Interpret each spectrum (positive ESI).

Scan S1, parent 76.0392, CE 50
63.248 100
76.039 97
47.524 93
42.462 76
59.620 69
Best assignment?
Tentative composition C2H6NO2+. This scan alone may not settle the call. Much of the strong signal is not assigned to this ion. Elutes at 0.4 min.

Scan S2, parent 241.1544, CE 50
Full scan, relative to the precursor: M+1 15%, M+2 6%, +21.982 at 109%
72.081 100 C4H10N+ loss of C8H11NO3
86.096 68 C5H12N+ loss of C7H9NO3
55.054 35 C4H7+ loss of C8H14N2O3
70.065 26 C4H8N+ loss of C8H13NO3
52.011 22
Identity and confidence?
C12H21N2O3+; most likely C12H20N2O3 as [M+H]+. No structure assigned. (p = 0.72). Elutes at 0.4 min.

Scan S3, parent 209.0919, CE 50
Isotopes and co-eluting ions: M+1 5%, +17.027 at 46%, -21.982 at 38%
70.065 100 C4H8N+ loss of C6H5NO3
84.044 39 C4H6NO+ loss of C6H7NO2
181.097 31 C9H13N2O2+ loss of CO
54.024 17
51.950 16
50.061 15
119.881 14
176.208 14
52.974 14
Which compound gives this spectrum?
Composition C10H13N2O3+; not identified further. This scan alone may not settle the call. (p = 0.97). Elutes at 0.4 min.
Chance of each structure for C10H14N2O4 [M+H-H2O]+: PyroGlu-Pro, O=C1CCC(C(=O)N2CCCC2C(=O)O)N1, p=0.14; none of these, p=0.86

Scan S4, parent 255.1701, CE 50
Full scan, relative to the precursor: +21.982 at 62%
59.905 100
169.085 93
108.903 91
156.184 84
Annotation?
Tentative composition C13H23N2O3+. This scan alone may not settle the call. Much of the strong signal is not assigned to this ion. Elutes at 0.4 min.

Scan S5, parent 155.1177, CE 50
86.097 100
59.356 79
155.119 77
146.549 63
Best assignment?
Composition C8H15N2O+; not identified further. This scan alone may not settle the call. The spectrum may be mixed. Elutes at 0.4 min.

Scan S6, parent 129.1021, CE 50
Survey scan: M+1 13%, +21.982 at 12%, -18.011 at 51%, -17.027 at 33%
84.081 100 C5H10N+ loss of CH3NO
84.044 43 C4H6NO+ loss of C2H7N
68.584 15
71.992 14
Identity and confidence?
C6H13N2O+; most likely C6H12N2O as [M+H]+. No structure assigned. (p = 0.84). Elutes at 0.4 min.
Chance of each structure for C6H12N2O [M+H]+: NC1CCCCNC1=O, p=0.18; none of these, p=0.82

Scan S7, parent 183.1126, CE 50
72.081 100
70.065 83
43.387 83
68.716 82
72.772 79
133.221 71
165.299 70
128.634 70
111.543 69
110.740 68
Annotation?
C9H15N2O2+; most likely C9H14N2O2 as [M+H]+. No structure assigned. Much of the strong signal is not assigned to this ion. The spectrum may be mixed. Elutes at 0.4 min.

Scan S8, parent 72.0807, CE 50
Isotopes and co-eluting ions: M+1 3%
72.081 100 C4H10N+ (precursor)
55.054 93 C4H7+ loss of NH3
57.057 14
Annotation?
Composition C4H10N+; not identified further. (p = 1.00). Elutes at 0.4 min.

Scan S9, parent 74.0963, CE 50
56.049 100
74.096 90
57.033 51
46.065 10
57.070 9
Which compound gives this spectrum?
Tentative composition C4H12N+. The spectrum may be mixed. Elutes at 0.4 min.

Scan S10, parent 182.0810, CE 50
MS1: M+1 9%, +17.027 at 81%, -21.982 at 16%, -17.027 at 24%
136.076 100 C8H10NO+ loss of CH2O2
92.851 63
What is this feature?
C9H12NO3+; most likely C9H11NO3 as [M+H]+. No structure assigned. This scan alone may not settle the call. (p = 0.78). Elutes at 0.4 min.
Chance of each structure for C9H11NO3 [M+H]+: Adrenalone, CNCC(=O)c1ccc(O)c(O)c1, p=0.31; none of these, p=0.69

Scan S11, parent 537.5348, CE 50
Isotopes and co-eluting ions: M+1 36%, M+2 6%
282.279 100 C18H36NO+
281.296 16
228.430 13
458.618 6
148.609 6
93.693 5
177.448 5
What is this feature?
C34H69N2O2+; most likely C34H68N2O2 as [M+H]+. No structure assigned. (p = 0.99). Elutes at 0.4 min.
Chance of each structure for C34H68N2O2 [M+H]+: N-[2-(hexadecanoylamino)ethyl]hexadecanamide, CCCCCCCCCCCCCCCC(=O)NCCNC(=O)CCCCCCCCCCCCCCC, p=0.28; 2-hexyl-N-[2-(2-hexyldecanoylamino)ethyl]decanamide, CCCCCCCCC(CCCCCC)C(=O)NCCNC(=O)C(CCCCCC)CCCCCCCC, p=0.05; none of these, p=0.67

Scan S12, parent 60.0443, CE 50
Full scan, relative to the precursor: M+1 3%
60.044 100 C2H6NO+ (precursor)
43.018 50 C2H3O+ loss of NH3
42.034 3 C2H4N+ loss of H2O
Best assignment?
Composition C2H6NO+; not identified further. Class: Carboximidic acids and derivatives. (p = 1.00). Elutes at 0.4 min.

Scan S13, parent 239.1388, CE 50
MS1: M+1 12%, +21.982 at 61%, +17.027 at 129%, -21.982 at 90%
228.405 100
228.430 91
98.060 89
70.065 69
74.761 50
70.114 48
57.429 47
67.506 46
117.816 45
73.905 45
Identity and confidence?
Composition C12H19N2O3+; not identified further. Much of the strong signal is not assigned to this ion. Elutes at 0.4 min.

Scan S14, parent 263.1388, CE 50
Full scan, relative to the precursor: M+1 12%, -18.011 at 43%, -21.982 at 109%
70.065 100 C4H8N+ loss of C10H11NO3
86.096 11 C5H12N+ loss of C9H7NO3
56.050 10 C3H6N+
185.172 9
234.271 9
177.802 8
145.887 8
89.009 8
Identity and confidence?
Tentative composition C14H19N2O3+. (p = 0.80). Elutes at 0.4 min.

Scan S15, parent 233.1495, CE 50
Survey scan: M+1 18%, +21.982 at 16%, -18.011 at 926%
74.060 100 C3H8NO+ loss of C7H13NO3
86.096 66 C5H12N+ loss of C5H9NO4
124.053 35
155.109 35
Best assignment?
C10H21N2O4+; most likely C10H20N2O4 as [M+H]+. No structure assigned. Class: Carboxylic acids and derivatives. (p = 0.72). Elutes at 0.4 min.

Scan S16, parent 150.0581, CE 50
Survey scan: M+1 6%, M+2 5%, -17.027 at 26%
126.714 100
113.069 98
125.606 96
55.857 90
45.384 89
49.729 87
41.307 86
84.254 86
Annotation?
Composition C5H12NO2S+; not identified further. This scan alone may not settle the call. Much of the strong signal is not assigned to this ion. Elutes at 0.4 min.

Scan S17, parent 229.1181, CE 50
70.065 100 C4H8N+ loss of C6H9NO4
84.080 2
What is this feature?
C10H17N2O4+; most likely C10H16N2O4 as [M+H]+. No structure assigned. Class: Carboxylic acids and derivatives. (p = 0.82) The spectrum may be mixed. Elutes at 0.4 min.

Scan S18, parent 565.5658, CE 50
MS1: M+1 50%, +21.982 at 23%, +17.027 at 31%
282.279 100 C18H36NO+
310.310 89 C20H40NO+
228.430 52
228.400 37
62.339 15
Identity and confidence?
C36H73N2O2+; most likely C36H72N2O2 as [M+H]+. No structure assigned. (p = 0.77). Elutes at 0.5 min.
Chance of each structure for C36H72N2O2 [M+H]+: N-[2-(hexadecanoylamino)ethyl]octadecanamide, CCCCCCCCCCCCCCCCCC(=O)NCCNC(=O)CCCCCCCCCCCCCCC, p=0.13; CCCCCCCCCCCCCCCC(=O)NCCN(CC)C(=O)CCCCCCCCCCCCCCC (in silico), p=0.06; none of these, p=0.81

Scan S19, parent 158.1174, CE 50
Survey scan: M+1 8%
112.112 100 C7H14N+ loss of CH2O2
56.050 56 C3H6N+ loss of C5H10O2
158.118 41 C8H16NO2+ (precursor)
112.076 32 C6H10NO+ loss of C2H6O
69.070 24 C5H9+ loss of C3H7NO2
What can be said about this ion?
C8H16NO2+; most likely C8H15NO2 as [M+H]+. No structure assigned. Class: Carboxylic acids and derivatives. (p = 0.84). Elutes at 0.5 min.
Chance of each structure for C8H15NO2 [M+H]+: azocane-2-carboxylic acid, O=C(O)C1CCCCCCN1, p=0.28; none of these, p=0.72

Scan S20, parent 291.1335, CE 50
98.096 100 C6H12N+ loss of C9H7NO4
98.060 17 C5H8NO+ loss of C10H11NO3
136.153 12
72.003 11
227.120 11
188.862 10
103.898 10
What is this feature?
Tentative composition C15H19N2O4+. (p = 0.73) The spectrum may be mixed. Elutes at 0.5 min.

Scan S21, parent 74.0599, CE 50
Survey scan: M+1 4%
74.060 100 C3H8NO+ (precursor)
56.049 90 C3H6N+ loss of H2O
57.033 42 C3H5O+ loss of NH3
46.065 10 C2H8N+ loss of CO
53.875 6
54.451 6
46.961 6
Which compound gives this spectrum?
C3H8NO+; most likely C3H7NO as [M+H]+. No structure assigned. (p = 0.89). Elutes at 0.5 min.
Chance of each structure for C3H7NO [M+H]+: Aminoacetone, CC(=O)CN, p=0.39; Propanamide, CCC(N)=O, p=0.09; 2-aminoprop-2-en-1-ol, C=C(N)CO, p=0.03; none of these, p=0.49

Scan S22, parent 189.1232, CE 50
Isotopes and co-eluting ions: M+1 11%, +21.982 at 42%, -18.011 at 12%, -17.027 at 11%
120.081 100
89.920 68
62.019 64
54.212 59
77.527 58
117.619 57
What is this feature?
Tentative composition C8H17N2O3+. Much of the strong signal is not assigned to this ion. Elutes at 0.5 min.

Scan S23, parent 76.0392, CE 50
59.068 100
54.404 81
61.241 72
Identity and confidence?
Tentative composition C2H6NO2+. This scan alone may not settle the call. Much of the strong signal is not assigned to this ion. Elutes at 0.5 min.

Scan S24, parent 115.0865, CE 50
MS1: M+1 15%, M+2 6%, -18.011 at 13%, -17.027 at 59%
70.065 100 C4H8N+ loss of CH3NO
115.087 12 C5H11N2O+ (precursor)
48.886 5
Annotation?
Composition C5H11N2O+; not identified further. Class: Carboxylic acids and derivatives. This scan alone may not settle the call. (p = 0.98). Elutes at 0.5 min.
Chance of each structure: Ornithine, NCCCC(N)C(=O)O as [M+H-H2O]+, p=0.30; prolinamide, NC(=O)C1CCCN1 as [M+H]+, p=0.05; none of these, p=0.65

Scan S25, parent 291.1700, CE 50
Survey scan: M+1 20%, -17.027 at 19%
98.096 100 C6H12N+ loss of C10H11NO3
228.427 35
75.125 11
52.105 11
98.060 11 C5H8NO+ loss of C11H15NO2
Best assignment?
C16H23N2O3+; most likely C16H22N2O3 as [M+H]+. No structure assigned. Class: Benzene and substituted derivatives. (p = 0.95). Elutes at 0.5 min.
Chance of each structure for C16H22N2O3 [M+H]+: ethyl piperidinoacetylaminobenzoate, CCOC(=O)c1ccc(NC(=O)CN2CCCCC2)cc1, p=0.38; none of these, p=0.62

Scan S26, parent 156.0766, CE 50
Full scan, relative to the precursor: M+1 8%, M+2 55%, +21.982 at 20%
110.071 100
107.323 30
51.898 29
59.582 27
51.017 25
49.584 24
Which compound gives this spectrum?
C6H10N3O2+; most likely C6H9N3O2 as [M+H]+. No structure assigned. Much of the strong signal is not assigned to this ion. Elutes at 0.5 min.

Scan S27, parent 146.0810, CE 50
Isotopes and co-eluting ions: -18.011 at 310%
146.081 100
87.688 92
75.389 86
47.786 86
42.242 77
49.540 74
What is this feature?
Composition C6H12NO3+; not identified further. This scan alone may not settle the call. Much of the strong signal is not assigned to this ion. Elutes at 0.5 min.

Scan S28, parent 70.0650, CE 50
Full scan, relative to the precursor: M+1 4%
70.065 100 C4H8N+ (precursor)
43.054 1 C3H7+ loss of HCN
68.049 1
Best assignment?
Composition C4H8N+; not identified further. May be an in-source fragment. (p = 0.99). Elutes at 0.5 min.

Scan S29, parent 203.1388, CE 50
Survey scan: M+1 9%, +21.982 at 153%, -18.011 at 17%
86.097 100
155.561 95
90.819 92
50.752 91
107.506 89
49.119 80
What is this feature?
Composition C9H19N2O3+; not identified further. This scan alone may not settle the call. Much of the strong signal is not assigned to this ion. Elutes at 0.5 min.

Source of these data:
Organism or sample type: Escherichia coli
MS platform: Thermo Orbitrap Exploris 240
Sample metadata: time: 4 h; dose: 4x MIC; strain: clinical isolate; material: culture supernatant
Study: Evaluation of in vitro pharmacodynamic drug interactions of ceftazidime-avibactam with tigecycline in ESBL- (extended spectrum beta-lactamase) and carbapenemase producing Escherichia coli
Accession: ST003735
